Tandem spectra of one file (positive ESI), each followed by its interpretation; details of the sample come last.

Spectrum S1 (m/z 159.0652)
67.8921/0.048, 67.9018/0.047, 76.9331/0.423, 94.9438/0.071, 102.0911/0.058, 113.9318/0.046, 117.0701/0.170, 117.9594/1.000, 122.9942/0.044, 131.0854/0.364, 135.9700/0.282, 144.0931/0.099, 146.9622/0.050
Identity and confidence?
Reads as inorganic or metal-containing ion. A better scan would help confirm this. Estimated probability 0.78. tR 369 s.

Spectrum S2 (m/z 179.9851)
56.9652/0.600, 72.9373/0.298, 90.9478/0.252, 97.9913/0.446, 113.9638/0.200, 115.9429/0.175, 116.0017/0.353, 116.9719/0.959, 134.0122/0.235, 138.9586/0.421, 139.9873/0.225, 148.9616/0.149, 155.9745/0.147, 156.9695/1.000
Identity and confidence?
Reads as inorganic or metal-containing ion. Estimated probability 0.80. tR 372 s.

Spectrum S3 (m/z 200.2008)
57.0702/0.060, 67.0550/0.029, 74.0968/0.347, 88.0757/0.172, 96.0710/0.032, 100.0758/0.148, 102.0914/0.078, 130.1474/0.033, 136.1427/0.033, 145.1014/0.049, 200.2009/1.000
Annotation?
C12H26NO+; most likely C12H25NO as [M+H]+. No structure assigned. Estimated probability 0.95. tR 359 s.
Chance of each structure for C12H25NO [M+H]+: N,N-diethyloctanamide, CCCCCCCC(=O)N(CC)CC 23% | Dodecanamide, CCCCCCCCCCCC(N)=O 4% | something else 73%
Assigned peaks: m/z 57.0702 C4H9+ | m/z 67.0550 C5H7+ | m/z 74.0968 C4H12N+ | m/z 88.0757 C4H10NO+ | m/z 100.0758 C5H10NO+ | m/z 102.0914 C5H12NO+ (C7H14 lost) | m/z 200.2009 C12H26NO+ (precursor)

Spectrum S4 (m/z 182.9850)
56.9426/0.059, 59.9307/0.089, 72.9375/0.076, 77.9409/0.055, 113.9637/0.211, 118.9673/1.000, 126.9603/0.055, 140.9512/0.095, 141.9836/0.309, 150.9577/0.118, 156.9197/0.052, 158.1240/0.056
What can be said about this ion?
Reads as inorganic or metal-containing ion. Estimated probability 0.80. tR 367 s.

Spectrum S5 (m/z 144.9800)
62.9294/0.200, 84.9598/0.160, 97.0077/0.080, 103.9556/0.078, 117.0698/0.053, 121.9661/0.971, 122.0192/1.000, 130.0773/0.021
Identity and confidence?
Reads as inorganic or metal-containing ion. Estimated probability 0.80. tR 359 s.

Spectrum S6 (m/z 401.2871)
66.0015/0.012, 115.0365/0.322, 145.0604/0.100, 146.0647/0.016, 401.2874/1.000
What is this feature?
C20H42NaO6+; most likely C20H42O6 as [M+Na]+. No structure assigned. A better scan would help confirm this. Estimated probability 0.80. tR 363 s.
Assigned peaks: m/z 115.0365 C3H8NaO3+ | m/z 401.2874 C20H42NaO6+ (precursor)

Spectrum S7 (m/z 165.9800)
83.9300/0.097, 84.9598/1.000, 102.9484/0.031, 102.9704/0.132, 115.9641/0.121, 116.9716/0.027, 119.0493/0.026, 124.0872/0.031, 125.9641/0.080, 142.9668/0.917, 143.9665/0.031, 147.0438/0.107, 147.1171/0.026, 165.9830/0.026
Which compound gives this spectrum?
Reads as inorganic or metal-containing ion. Estimated probability 0.80. tR 360 s.

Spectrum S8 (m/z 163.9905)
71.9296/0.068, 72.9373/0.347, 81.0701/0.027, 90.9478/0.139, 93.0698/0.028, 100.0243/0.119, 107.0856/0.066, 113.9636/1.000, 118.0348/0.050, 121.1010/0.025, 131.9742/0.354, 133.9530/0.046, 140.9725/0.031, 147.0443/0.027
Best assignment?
Reads as inorganic or metal-containing ion. Estimated probability 0.80. tR 361 s.

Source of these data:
Species: Mus musculus
Instrument: Q Exactive
Study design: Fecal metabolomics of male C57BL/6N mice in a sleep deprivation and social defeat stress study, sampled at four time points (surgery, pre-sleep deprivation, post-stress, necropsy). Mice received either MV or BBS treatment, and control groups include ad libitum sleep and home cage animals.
Run details: extract: methanol-water (1:1); latitude and longitude as deposited: 42.06 N, 87.67 W; sleep: sleep deprivation; time: surgery; method: C18 reverse phase, positive mode, Q Exactive; treatment: BBS (control); material: stool; strain: C57BL/6N
Data set: ONR Primary - Stool
